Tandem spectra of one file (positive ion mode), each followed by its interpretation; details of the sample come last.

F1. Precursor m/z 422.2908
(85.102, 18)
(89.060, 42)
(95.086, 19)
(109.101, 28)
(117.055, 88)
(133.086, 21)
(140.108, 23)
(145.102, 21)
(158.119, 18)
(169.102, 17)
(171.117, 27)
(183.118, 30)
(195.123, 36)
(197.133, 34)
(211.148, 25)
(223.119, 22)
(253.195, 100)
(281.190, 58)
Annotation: Best ion formula, uncertain: C24H40NO5+. Observed at 11.3 min.
Assigned peaks: 85.102: C6H13+; 95.086: C7H11+; 109.101: C8H13+; 117.055: C5H9O3+; 158.119: C8H16NO2+; 169.102: C13H13+; 171.117: C13H15+; 183.118: C14H15+; 195.123: C8H19O5+; 197.133: C15H17+; 211.148: C16H19+

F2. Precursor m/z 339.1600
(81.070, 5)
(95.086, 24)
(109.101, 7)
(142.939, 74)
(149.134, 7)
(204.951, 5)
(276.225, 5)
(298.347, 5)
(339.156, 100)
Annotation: Fragments with one fitting formula: 109.101 C8H13+, 95.086 C7H11+, 81.070 C6H9+. Observed at 11.7 min.

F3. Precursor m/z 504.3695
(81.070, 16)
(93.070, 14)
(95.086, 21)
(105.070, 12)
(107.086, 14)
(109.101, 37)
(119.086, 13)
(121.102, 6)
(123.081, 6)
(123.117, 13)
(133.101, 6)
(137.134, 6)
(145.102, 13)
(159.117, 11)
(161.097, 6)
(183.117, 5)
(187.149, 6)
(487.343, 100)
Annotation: Best ion formula, uncertain: C30H50NO5+. Observed at 11.1 min.
Assigned peaks: 81.070: C6H9+; 93.070: C7H9+; 95.086: C7H11+; 105.070: C8H9+; 107.086: C8H11+; 109.101: C8H13+; 119.086: C9H11+; 121.102: C9H13+; 123.081: C8H11O+; 123.117: C9H15+; 133.101: C10H13+; 137.134: C10H17+; 159.117: C12H15+; 161.097: C11H13O+; 183.117: C14H15+; 187.149: C14H19+; 487.343: C30H47O5+ (loss of NH3)

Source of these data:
Source given for the study: environmental samples
MS platform: Q Exactive
Material: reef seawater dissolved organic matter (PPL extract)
Extract: solid-phase extraction (PPL)
Setting: coral reef, Moorea
Title: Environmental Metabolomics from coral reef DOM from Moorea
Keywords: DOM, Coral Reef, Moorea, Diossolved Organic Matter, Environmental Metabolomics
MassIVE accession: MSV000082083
